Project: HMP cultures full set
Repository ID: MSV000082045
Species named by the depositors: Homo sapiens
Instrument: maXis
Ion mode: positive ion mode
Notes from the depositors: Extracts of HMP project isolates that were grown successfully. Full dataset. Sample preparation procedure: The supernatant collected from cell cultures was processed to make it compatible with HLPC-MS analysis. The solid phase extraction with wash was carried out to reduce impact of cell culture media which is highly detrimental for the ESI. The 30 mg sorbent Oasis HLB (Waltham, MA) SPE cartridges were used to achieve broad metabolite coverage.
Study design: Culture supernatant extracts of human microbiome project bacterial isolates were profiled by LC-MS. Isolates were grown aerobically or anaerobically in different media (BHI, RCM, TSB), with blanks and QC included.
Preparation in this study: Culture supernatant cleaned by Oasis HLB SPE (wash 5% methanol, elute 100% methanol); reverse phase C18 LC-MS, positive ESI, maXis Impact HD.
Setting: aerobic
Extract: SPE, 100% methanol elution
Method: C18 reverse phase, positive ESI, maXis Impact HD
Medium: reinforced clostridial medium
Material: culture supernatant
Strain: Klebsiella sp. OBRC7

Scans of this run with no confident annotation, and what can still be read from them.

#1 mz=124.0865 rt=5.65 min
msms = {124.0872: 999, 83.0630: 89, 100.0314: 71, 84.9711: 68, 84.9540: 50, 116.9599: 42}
Ion formula probably C6H10N3+.

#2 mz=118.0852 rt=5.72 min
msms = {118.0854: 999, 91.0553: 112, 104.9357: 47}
The ion is C5H12NO2+. This scan alone may not settle the call.

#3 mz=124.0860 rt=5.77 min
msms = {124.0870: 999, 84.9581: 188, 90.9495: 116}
Ion formula probably C6H10N3+. This scan alone may not settle the call.
